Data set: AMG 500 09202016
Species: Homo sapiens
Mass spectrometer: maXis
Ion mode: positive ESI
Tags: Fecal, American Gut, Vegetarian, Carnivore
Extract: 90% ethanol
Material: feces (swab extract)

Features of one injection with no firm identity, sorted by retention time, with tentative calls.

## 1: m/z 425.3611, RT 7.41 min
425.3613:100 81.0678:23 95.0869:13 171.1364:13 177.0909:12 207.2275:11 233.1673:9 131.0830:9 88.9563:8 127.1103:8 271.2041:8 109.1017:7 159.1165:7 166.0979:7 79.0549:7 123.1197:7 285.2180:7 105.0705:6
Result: Small ions: 109.1017 C8H13+, 105.0705 C8H9+, 95.0869 C7H11+, 79.0549 C6H7+.

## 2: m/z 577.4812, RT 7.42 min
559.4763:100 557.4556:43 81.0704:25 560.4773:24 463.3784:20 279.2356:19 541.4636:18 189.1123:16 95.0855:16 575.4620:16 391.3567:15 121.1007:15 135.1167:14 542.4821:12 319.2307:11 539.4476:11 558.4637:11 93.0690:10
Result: Tentative composition C36H65O5+. This scan alone may not settle the call. Confidence 0.89.
Peak assignments: m/z 81.0704 C6H9+; m/z 95.0855 C7H11+; m/z 121.1007 C9H13+; m/z 135.1167 C10H15+; m/z 189.1123 C9H17O4+; m/z 391.3567 C26H47O2+; m/z 463.3784 C29H51O4+; m/z 541.4636 C36H61O3+ loss of 2 H2O; m/z 558.4637 C36H62O4+•; m/z 559.4763 C36H63O4+ loss of H2O

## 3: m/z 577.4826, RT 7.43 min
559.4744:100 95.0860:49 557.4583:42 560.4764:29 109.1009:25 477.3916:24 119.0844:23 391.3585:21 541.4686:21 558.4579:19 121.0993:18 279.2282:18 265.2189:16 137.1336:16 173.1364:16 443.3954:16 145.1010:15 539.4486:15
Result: Tentative composition C36H65O5+.

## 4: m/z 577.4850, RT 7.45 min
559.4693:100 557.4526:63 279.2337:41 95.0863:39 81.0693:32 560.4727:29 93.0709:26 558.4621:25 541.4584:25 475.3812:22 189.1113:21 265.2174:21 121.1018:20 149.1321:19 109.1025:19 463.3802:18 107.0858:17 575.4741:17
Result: Tentative composition C36H65O5+.

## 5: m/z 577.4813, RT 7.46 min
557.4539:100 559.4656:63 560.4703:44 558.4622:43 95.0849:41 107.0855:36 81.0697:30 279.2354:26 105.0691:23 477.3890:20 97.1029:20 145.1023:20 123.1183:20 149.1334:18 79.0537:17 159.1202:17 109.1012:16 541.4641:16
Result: Tentative composition C36H65O5+. This scan alone may not settle the call.

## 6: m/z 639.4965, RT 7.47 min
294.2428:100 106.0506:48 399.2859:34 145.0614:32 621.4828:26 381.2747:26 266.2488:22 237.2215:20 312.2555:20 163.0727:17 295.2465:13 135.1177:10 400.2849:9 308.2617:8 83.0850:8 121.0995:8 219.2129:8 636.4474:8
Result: C36H67N2O7+; most likely C36H66N2O7 as [M+H]+. No structure assigned. Class: Carboxylic acids and derivatives. Confidence 0.91.
Structure candidates for C36H66N2O7 [M+H]+, most likely first: CC(C)CCCCCCCC=CCCC(=O)OC(CCCCCCCCCCC(C)C)CC(=O)NCC(=O)NC(CO)C(=O)O 30%; CCCCCC=CCCCCCCCC(=O)OC(CCCCCCCC)CCCCCCC(=O)NCC(=O)NC(CO)C(=O)O 11%; not listed 59%
Peak assignments: m/z 83.0850 C6H11+; m/z 106.0506 C3H8NO3+; m/z 135.1177 C10H15+; m/z 145.0614 C5H9N2O3+; m/z 163.0727 C5H11N2O4+; m/z 237.2215 C16H29O+; m/z 266.2488 C17H32NO+; m/z 294.2428 C18H32NO2+; m/z 312.2555 C18H34NO3+; m/z 381.2747 C21H37N2O4+; m/z 399.2859 C21H39N2O5+; m/z 621.4828 C36H65N2O6+ loss of H2O

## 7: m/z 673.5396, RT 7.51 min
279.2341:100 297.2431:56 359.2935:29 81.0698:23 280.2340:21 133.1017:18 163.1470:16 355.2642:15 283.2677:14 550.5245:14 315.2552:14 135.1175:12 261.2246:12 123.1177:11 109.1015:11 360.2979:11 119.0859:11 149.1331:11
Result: Tentatively CCCCCCCCC=CCCCCCCCC(=O)OC1CCC2(C)C(C1)CC(O)C1C2CC(O)C2(C)C(C(C)CCC(=O)O)CCC12 or a related isomer (C42H72O6, [M+H]+). This scan alone may not settle the call. Confidence 0.64.
Peak assignments: m/z 81.0698 C6H9+; m/z 109.1015 C8H13+; m/z 119.0859 C9H11+; m/z 123.1177 C9H15+; m/z 133.1017 C10H13+; m/z 135.1175 C10H15+; m/z 149.1331 C11H17+; m/z 279.2341 C18H31O2+; m/z 297.2431 C18H33O3+; m/z 315.2552 C18H35O4+; m/z 355.2642 C24H35O2+; m/z 359.2935 C24H39O2+

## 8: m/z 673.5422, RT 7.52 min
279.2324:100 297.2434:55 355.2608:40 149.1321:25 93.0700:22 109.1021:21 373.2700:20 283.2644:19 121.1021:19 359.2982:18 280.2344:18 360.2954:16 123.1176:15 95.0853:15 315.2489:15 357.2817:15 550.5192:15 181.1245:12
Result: Tentative composition C42H73O6+. Confidence 0.63.
Peak assignments: m/z 93.0700 C7H9+; m/z 95.0853 C7H11+; m/z 109.1021 C8H13+; m/z 121.1021 C9H13+; m/z 123.1176 C9H15+; m/z 149.1321 C11H17+; m/z 279.2324 C18H31O2+; m/z 283.2644 C18H35O2+; m/z 297.2434 C18H33O3+; m/z 357.2817 C24H37O2+

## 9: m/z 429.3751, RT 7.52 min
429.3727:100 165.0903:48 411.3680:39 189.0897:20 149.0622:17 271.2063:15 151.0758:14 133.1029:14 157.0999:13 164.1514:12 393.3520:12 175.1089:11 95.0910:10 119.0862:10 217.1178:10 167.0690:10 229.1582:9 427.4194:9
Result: Tentative composition C29H49O2+.

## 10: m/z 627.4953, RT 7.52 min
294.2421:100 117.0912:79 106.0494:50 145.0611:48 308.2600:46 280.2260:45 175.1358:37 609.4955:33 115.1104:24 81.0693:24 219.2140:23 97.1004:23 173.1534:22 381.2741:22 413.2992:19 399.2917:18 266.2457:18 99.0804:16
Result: Tentatively NAGlySer 14:0/16:0, CCCCCCCCCCCCCC(=O)OC(CCCCCCCC)CCCCCCC(=O)NCC(=O)NC(CO)C(=O)O or a related isomer (C35H66N2O7, [M+H]+). This scan alone may not settle the call. Confidence 0.68.
Structure candidates for C35H66N2O7 [M+H]+, most likely first: NAGlySer 14:0/16:0, CCCCCCCCCCCCCC(=O)OC(CCCCCCCC)CCCCCCC(=O)NCC(=O)NC(CO)C(=O)O 31%; CCCCCCCCCCCCCCC(=O)OC(CCCCCCC)CCCCCCC(=O)NCC(=O)NC(CO)C(=O)O 7%; not listed 62%
Peak assignments: m/z 81.0693 C6H9+; m/z 99.0804 C6H11O+; m/z 106.0494 C3H8NO3+; m/z 117.0912 C6H13O2+; m/z 145.0611 C5H9N2O3+; m/z 173.1534 C10H21O2+; m/z 175.1358 C12H17N+•; m/z 294.2421 C18H32NO2+; m/z 308.2600 C19H34NO2+; m/z 381.2741 C21H37N2O4+

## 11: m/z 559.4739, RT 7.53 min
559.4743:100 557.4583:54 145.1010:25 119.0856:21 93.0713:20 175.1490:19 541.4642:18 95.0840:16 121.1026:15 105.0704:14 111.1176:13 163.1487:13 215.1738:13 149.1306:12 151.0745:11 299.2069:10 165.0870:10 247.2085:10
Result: Tentative composition C36H63O4+. Another ion of the same compound would help confirm this.

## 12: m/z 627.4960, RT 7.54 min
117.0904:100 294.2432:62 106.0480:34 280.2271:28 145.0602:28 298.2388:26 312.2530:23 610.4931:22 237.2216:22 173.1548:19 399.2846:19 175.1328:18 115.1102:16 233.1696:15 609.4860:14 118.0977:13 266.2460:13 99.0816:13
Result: Tentatively NAGlySer 14:0/16:0, CCCCCCCCCCCCCC(=O)OC(CCCCCCCC)CCCCCCC(=O)NCC(=O)NC(CO)C(=O)O or a related isomer (C35H66N2O7, [M+H]+). This scan alone may not settle the call. Confidence 0.69.
Structure candidates for C35H66N2O7 [M+H]+, most likely first: NAGlySer 14:0/16:0, CCCCCCCCCCCCCC(=O)OC(CCCCCCCC)CCCCCCC(=O)NCC(=O)NC(CO)C(=O)O 31%; CCCCCCCCCCCCCCC(=O)OC(CCCCCCC)CCCCCCC(=O)NCC(=O)NC(CO)C(=O)O 7%; not listed 62%
Peak assignments: m/z 99.0816 C6H11O+; m/z 117.0904 C6H13O2+; m/z 173.1548 C10H21O2+; m/z 175.1328 C9H19O3+; m/z 237.2216 C16H29O+; m/z 280.2271 C17H30NO2+; m/z 294.2432 C18H32NO2+; m/z 298.2388 C17H32NO3+; m/z 312.2530 C18H34NO3+; m/z 399.2846 C21H39N2O5+; m/z 609.4860 C35H65N2O6+ loss of H2O; m/z 610.4931 C35H66N2O6+•

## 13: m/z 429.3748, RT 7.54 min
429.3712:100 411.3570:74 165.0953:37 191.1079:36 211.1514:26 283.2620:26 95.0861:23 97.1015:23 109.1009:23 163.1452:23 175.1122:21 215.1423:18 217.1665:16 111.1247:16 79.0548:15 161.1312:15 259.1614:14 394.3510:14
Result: Tentative composition C29H49O2+. Much of the strong signal is not assigned to this ion.

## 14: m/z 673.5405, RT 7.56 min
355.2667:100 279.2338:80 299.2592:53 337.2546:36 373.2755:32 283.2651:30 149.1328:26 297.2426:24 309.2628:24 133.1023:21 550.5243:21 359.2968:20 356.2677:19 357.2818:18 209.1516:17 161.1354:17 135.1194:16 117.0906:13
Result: Ion formula C42H73O6+; adduct and structure open. Confidence 0.92.
Peak assignments: m/z 117.0906 C6H13O2+; m/z 133.1023 C10H13+; m/z 149.1328 C11H17+; m/z 279.2338 C18H31O2+; m/z 283.2651 C18H35O2+; m/z 297.2426 C18H33O3+; m/z 299.2592 C18H35O3+; m/z 337.2546 C24H33O+; m/z 357.2818 C24H37O2+; m/z 359.2968 C24H39O2+; m/z 373.2755 C24H37O3+

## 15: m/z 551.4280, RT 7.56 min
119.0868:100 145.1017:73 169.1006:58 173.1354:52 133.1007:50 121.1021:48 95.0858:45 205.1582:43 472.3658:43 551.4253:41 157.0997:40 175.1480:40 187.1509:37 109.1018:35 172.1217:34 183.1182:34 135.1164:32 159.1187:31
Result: Tentative composition C40H55O+. Class: Prenol lipids. Confidence 0.69.
Peak assignments: m/z 95.0858 C7H11+; m/z 109.1018 C8H13+; m/z 119.0868 C9H11+; m/z 121.1021 C9H13+; m/z 133.1007 C10H13+; m/z 135.1164 C10H15+; m/z 145.1017 C11H13+; m/z 175.1480 C13H19+; m/z 183.1182 C14H15+; m/z 205.1582 C14H21O+; m/z 551.4253 C40H55O+ (precursor)

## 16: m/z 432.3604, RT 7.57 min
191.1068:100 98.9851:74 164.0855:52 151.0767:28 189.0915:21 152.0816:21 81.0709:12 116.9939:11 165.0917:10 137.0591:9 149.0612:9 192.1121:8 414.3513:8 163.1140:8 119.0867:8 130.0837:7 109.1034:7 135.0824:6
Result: Small ions: 152.0816 C7H10N3O+, 151.0767 C9H11O2+, 119.0867 C9H11+, 81.0709 C6H9+.

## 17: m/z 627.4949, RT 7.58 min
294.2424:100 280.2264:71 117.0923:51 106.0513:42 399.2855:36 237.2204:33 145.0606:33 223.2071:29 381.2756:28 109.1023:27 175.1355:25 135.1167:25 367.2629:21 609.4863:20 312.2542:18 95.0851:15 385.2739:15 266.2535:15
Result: C35H67N2O7+; most likely C35H66N2O7 as [M+H]+. No structure assigned. Class: Carboxylic acids and derivatives. Confidence 0.95.
Structure candidates for C35H66N2O7 [M+H]+, most likely first: CCCCCCCCCCCCCCC(=O)OC(CCCCCCC)CCCCCCC(=O)NCC(=O)NC(CO)C(=O)O 7%; NAGlySer 14:0/16:0, CCCCCCCCCCCCCC(=O)OC(CCCCCCCC)CCCCCCC(=O)NCC(=O)NC(CO)C(=O)O 3%; CC(C)CCCCCCCCCCC(=O)OC(CCCCCCCCCCC(C)C)CC(=O)NCC(=O)NC(CO)C(=O)O (in silico) 3%; not listed 87%
Peak assignments: m/z 95.0851 C7H11+; m/z 109.1023 C8H13+; m/z 117.0923 C6H13O2+; m/z 135.1167 C10H15+; m/z 145.0606 C5H9N2O3+; m/z 175.1355 C12H17N+•; m/z 223.2071 C15H27O+; m/z 280.2264 C17H30NO2+; m/z 294.2424 C18H32NO2+; m/z 312.2542 C18H34NO3+; m/z 381.2756 C21H37N2O4+; m/z 399.2855 C21H39N2O5+; m/z 609.4863 C35H65N2O6+ loss of H2O

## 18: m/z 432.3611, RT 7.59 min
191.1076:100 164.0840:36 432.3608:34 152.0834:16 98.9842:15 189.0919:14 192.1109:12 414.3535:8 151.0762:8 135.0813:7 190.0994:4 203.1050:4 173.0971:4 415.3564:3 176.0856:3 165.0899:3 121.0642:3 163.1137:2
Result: Small ions: 135.0813 C9H11O+. Tentative formulas, best first: C24H51NO3P+ (score 0.13, explains 75%).

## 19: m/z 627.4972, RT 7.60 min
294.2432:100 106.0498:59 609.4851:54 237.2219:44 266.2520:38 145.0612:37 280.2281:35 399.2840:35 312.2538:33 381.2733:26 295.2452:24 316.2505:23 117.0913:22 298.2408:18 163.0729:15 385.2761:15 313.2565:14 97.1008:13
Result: C35H67N2O7+; most likely C35H66N2O7 as [M+H]+. No structure assigned. Class: Carboxylic acids and derivatives. Confidence 0.97.
Structure candidates for C35H66N2O7 [M+H]+, most likely first: CCCCCCCCCCCCCCC(=O)OC(CCCCCCC)CCCCCCC(=O)NCC(=O)NC(CO)C(=O)O 7%; NAGlySer 14:0/16:0, CCCCCCCCCCCCCC(=O)OC(CCCCCCCC)CCCCCCC(=O)NCC(=O)NC(CO)C(=O)O 3%; CC(C)CCCCCCCCCCC(=O)OC(CCCCCCCCCCC(C)C)CC(=O)NCC(=O)NC(CO)C(=O)O (in silico) 3%; not listed 87%
Peak assignments: m/z 97.1008 C7H13+; m/z 106.0498 C3H8NO3+; m/z 117.0913 C6H13O2+; m/z 145.0612 C5H9N2O3+; m/z 163.0729 C5H11N2O4+; m/z 237.2219 C16H29O+; m/z 280.2281 C17H30NO2+; m/z 294.2432 C18H32NO2+; m/z 298.2408 C20H30N2+•; m/z 312.2538 C18H34NO3+; m/z 316.2505 C17H34NO4+; m/z 609.4851 C35H65N2O6+ loss of H2O

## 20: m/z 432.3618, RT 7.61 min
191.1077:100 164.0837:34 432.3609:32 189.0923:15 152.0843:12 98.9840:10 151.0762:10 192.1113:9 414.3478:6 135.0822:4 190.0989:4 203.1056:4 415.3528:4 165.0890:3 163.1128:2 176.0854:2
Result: Tentative formulas, best first: C24H51NO3P+ (score 0.23, explains 66%).

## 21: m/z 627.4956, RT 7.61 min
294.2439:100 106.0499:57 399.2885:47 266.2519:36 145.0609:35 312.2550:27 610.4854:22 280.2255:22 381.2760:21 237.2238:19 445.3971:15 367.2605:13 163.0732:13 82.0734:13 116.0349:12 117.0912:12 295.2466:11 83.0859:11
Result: C35H67N2O7+; most likely C35H66N2O7 as [M+H]+. No structure assigned. Class: Carboxylic acids and derivatives. Confidence 0.96.
Structure candidates for C35H66N2O7 [M+H]+, most likely first: CCCCCCCCCCCCCCC(=O)OC(CCCCCCC)CCCCCCC(=O)NCC(=O)NC(CO)C(=O)O 7%; NAGlySer 14:0/16:0, CCCCCCCCCCCCCC(=O)OC(CCCCCCCC)CCCCCCC(=O)NCC(=O)NC(CO)C(=O)O 3%; CC(C)CCCCCCCCCCC(=O)OC(CCCCCCCCCCC(C)C)CC(=O)NCC(=O)NC(CO)C(=O)O (in silico) 3%; not listed 87%
Peak assignments: m/z 83.0859 C6H11+; m/z 106.0499 C3H8NO3+; m/z 116.0349 C4H6NO3+; m/z 117.0912 C6H13O2+; m/z 145.0609 C5H9N2O3+; m/z 294.2439 C18H32NO2+; m/z 312.2550 C18H34NO3+; m/z 367.2605 C20H35N2O4+; m/z 381.2760 C21H37N2O4+; m/z 399.2885 C21H39N2O5+

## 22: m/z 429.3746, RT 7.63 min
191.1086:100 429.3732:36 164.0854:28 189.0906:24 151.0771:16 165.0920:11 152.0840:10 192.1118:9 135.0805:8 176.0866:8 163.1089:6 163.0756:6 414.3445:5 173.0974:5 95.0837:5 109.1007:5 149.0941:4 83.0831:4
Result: Ion formula C29H49O2+; adduct and structure open. This scan alone may not settle the call. Much of the strong signal is not assigned to this ion.

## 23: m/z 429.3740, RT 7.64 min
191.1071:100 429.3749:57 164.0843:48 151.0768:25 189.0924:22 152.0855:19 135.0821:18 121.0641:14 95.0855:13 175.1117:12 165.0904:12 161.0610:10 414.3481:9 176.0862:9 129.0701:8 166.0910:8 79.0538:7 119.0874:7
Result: Ion formula C29H49O2+; adduct and structure open. This scan alone may not settle the call. Confidence 0.95.
Peak assignments: m/z 79.0538 C6H7+; m/z 95.0855 C7H11+; m/z 129.0701 C10H9+; m/z 151.0768 C9H11O2+; m/z 161.0610 C10H9O2+; m/z 164.0843 C10H12O2+•; m/z 175.1117 C12H15O+; m/z 189.0924 C12H13O2+; m/z 191.1071 C12H15O2+; m/z 429.3749 C29H49O2+ (precursor)

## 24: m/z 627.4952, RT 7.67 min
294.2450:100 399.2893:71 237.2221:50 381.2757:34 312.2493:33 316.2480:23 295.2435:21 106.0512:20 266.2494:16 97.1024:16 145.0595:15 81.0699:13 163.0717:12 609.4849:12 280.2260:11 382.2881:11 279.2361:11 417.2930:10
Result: [M+H]+ of C35H66N2O7; probably NAGlySer 14:0/16:0, CCCCCCCCCCCCCC(=O)OC(CCCCCCCC)CCCCCCC(=O)NCC(=O)NC(CO)C(=O)O or a near isomer. Class: Carboxylic acids and derivatives. Confidence 0.75.
Structure candidates for C35H66N2O7 [M+H]+, most likely first: NAGlySer 14:0/16:0, CCCCCCCCCCCCCC(=O)OC(CCCCCCCC)CCCCCCC(=O)NCC(=O)NC(CO)C(=O)O 43%; CCCCCCCCCCCCCCC(=O)OC(CCCCCCC)CCCCCCC(=O)NCC(=O)NC(CO)C(=O)O 9%; not listed 48%
Peak assignments: m/z 81.0699 C6H9+; m/z 97.1024 C7H13+; m/z 106.0512 C3H8NO3+; m/z 163.0717 C5H11N2O4+; m/z 237.2221 C16H29O+; m/z 266.2494 C17H32NO+; m/z 294.2450 C18H32NO2+; m/z 295.2435 C22H31+; m/z 316.2480 C17H34NO4+; m/z 381.2757 C21H37N2O4+; m/z 399.2893 C21H39N2O5+; m/z 609.4849 C35H65N2O6+ loss of H2O

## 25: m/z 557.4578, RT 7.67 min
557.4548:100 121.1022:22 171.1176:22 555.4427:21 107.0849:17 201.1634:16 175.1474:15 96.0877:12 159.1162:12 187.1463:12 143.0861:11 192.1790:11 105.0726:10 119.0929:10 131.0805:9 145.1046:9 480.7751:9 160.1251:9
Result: Tentative composition C36H61O4+.
